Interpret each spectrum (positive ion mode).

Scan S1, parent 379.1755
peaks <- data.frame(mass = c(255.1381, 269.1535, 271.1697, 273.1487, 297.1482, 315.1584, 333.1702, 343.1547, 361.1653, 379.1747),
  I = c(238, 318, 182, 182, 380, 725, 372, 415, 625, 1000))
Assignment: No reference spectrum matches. Formula: undetermined. RT 360 s.

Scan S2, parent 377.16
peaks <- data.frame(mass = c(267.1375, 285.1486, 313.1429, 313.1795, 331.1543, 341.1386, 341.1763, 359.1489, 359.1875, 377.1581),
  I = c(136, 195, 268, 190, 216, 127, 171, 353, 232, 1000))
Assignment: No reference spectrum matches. Formula: undetermined. RT 372 s.

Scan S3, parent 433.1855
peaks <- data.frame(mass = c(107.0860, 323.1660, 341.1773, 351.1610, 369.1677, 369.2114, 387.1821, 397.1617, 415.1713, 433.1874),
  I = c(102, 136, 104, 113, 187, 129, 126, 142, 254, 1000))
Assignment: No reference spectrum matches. Formula: undetermined. Small ions: 107.0860 C8H11+. RT 373 s.

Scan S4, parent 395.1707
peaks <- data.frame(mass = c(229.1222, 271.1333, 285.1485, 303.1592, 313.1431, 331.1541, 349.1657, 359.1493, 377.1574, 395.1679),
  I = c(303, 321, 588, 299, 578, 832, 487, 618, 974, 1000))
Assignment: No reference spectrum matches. Formula: undetermined. RT 363 s.

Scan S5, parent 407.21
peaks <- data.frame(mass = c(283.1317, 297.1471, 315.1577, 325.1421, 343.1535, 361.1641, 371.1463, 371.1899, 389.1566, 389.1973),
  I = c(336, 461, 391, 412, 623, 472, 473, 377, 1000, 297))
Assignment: Likely calcium adduct ion: CaC16H36N4O3Cl+. Confidence 0.63. RT 360 s.

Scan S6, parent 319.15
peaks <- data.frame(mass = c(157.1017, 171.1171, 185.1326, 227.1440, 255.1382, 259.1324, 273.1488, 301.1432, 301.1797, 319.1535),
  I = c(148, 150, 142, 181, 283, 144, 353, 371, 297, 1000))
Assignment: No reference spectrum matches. Formula: undetermined. Small ions: 157.1017 C12H13+. RT 377 s.

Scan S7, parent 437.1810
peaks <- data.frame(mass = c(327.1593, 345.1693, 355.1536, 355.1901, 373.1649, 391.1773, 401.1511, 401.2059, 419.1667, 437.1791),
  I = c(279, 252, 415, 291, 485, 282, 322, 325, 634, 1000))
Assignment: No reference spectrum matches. Formula: undetermined. RT 366 s.

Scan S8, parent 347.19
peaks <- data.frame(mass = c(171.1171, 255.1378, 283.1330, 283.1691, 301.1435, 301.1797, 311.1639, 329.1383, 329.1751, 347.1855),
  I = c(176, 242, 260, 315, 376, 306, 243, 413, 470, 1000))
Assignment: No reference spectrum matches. Formula: undetermined. Small ions: 171.1171 C13H15+. RT 377 s.

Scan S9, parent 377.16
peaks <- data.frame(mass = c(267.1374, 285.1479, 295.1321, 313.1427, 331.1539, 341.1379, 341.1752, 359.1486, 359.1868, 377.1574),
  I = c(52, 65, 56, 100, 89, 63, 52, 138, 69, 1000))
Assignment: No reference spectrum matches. Formula: undetermined. RT 360 s.

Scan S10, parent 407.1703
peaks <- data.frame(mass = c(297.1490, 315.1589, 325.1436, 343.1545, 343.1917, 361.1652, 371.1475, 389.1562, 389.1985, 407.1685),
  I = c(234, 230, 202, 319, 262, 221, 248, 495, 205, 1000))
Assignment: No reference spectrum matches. Formula: undetermined. RT 371 s.

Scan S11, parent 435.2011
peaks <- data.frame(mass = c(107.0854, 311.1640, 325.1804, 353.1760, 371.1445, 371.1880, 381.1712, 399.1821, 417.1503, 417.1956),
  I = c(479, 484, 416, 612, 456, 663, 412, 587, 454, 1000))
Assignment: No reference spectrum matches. Formula: undetermined. Small ions: 107.0854 C8H11+. RT 371 s.

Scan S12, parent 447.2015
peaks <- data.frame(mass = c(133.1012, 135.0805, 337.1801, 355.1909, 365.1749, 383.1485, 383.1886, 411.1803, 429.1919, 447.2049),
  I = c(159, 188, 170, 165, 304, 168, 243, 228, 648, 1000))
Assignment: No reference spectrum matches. Formula: undetermined. Small ions: 135.0805 C9H11O+, 133.1012 C10H13+. RT 372 s.

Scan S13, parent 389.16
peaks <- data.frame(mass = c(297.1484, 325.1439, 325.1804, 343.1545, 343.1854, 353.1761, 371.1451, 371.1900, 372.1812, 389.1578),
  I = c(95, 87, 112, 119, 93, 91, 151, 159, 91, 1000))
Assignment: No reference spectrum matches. Formula: undetermined. RT 371 s.

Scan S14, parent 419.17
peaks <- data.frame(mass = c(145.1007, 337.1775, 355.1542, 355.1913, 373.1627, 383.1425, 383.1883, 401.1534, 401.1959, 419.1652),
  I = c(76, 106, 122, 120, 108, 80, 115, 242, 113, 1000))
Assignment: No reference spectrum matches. Formula: undetermined. RT 374 s.

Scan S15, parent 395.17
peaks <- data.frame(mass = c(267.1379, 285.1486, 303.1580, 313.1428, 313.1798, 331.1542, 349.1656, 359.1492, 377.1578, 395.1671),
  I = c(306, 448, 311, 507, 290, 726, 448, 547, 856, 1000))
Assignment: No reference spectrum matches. Formula: undetermined. RT 373 s.

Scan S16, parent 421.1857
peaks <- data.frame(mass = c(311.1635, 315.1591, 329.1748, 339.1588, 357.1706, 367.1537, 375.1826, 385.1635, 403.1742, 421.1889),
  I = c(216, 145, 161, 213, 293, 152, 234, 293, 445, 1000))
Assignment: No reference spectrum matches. Formula: undetermined. RT 370 s.

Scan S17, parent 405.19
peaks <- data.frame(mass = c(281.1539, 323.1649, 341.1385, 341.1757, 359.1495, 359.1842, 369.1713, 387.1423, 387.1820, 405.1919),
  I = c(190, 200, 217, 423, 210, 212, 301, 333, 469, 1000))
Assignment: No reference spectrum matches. Formula: undetermined. RT 359 s.

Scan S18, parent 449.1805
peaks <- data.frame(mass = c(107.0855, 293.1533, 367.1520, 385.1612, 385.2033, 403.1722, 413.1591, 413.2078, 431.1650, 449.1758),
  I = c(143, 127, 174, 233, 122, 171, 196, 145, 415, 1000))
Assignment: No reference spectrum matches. Formula: undetermined. Small ions: 107.0855 C8H11+. RT 353 s.

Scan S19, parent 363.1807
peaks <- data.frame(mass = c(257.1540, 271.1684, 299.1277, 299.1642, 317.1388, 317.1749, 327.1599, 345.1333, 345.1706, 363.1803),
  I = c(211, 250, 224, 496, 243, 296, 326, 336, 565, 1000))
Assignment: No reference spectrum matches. Formula: undetermined. RT 362 s.

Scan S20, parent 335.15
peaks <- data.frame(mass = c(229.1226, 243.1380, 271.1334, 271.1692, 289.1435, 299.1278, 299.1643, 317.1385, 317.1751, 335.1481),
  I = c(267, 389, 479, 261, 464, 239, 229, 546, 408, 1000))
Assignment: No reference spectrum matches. Formula: undetermined. RT 360 s.

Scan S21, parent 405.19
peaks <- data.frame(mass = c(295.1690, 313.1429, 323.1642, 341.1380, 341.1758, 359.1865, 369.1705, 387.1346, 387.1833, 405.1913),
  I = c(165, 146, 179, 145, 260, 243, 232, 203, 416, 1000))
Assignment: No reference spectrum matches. Formula: undetermined. RT 365 s.

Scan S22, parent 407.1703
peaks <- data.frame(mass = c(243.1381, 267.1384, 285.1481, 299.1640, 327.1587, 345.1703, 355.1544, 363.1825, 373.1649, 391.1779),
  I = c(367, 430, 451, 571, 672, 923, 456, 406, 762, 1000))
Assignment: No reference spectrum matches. Formula: undetermined. RT 359 s.

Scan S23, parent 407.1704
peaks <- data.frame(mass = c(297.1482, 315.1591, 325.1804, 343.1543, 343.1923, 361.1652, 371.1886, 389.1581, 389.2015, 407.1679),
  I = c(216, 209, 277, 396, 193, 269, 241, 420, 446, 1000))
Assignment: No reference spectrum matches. Formula: undetermined. RT 378 s.

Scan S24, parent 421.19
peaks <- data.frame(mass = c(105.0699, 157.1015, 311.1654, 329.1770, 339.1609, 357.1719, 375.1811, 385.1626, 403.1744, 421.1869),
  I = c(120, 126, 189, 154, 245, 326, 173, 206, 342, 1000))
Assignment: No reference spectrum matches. Formula: undetermined. Small ions: 157.1015 C12H13+, 105.0699 C8H9+. RT 376 s.

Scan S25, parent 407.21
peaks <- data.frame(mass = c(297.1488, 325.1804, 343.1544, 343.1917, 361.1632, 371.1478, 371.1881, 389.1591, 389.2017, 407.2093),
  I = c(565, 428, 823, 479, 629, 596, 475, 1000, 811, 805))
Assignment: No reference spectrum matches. Formula: undetermined. RT 378 s.

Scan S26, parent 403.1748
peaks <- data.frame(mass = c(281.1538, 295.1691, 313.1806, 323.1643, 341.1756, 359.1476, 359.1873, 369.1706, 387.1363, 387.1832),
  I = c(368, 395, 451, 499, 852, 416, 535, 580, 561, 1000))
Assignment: Reads as metal adduct ion. Confidence 0.76. RT 375 s.

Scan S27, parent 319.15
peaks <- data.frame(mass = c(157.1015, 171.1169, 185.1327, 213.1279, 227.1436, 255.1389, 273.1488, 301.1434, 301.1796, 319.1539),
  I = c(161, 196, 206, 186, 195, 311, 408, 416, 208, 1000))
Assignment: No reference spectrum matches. Formula: undetermined. Small ions: 157.1015 C12H13+. RT 370 s.

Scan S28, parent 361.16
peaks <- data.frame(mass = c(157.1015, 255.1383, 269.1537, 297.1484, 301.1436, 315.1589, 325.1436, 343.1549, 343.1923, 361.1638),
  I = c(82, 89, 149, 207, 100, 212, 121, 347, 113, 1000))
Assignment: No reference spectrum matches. Formula: undetermined. Small ions: 157.1015 C12H13+. RT 370 s.

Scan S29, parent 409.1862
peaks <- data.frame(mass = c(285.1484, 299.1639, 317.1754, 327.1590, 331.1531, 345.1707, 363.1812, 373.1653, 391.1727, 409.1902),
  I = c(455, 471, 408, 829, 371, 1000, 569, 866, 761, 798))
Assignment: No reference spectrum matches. Formula: undetermined. RT 377 s.

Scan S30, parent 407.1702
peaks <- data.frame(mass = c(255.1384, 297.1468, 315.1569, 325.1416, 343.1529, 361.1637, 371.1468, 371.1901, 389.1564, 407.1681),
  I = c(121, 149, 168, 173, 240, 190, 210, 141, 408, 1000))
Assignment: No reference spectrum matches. Formula: undetermined. RT 353 s.

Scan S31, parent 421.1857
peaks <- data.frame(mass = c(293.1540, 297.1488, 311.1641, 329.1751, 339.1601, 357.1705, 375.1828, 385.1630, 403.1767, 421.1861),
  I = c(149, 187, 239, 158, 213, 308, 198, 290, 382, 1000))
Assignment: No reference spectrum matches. Formula: undetermined. RT 364 s.

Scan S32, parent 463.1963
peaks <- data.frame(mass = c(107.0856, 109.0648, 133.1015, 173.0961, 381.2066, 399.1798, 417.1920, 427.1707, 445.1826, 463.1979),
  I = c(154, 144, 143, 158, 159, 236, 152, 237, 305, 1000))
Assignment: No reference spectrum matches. Formula: undetermined. Small ions: 133.1015 C10H13+, 109.0648 C7H9O+, 107.0856 C8H11+. RT 365 s.

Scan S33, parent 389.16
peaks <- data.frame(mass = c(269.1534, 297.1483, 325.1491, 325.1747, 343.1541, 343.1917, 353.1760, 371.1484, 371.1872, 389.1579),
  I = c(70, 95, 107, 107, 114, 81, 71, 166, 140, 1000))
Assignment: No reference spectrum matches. Formula: undetermined. RT 363 s.

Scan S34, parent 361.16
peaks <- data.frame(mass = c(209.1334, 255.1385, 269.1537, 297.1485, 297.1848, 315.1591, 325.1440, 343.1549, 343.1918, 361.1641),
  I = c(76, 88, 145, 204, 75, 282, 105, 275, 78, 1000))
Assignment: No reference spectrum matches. Formula: undetermined. RT 358 s.

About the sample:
Source given for the study: environmental samples
MS platform: Q Exactive
Study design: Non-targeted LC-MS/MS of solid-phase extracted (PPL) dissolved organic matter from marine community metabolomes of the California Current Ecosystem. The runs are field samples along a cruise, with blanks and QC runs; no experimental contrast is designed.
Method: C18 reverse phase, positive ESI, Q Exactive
Material: seawater dissolved organic matter
Extract: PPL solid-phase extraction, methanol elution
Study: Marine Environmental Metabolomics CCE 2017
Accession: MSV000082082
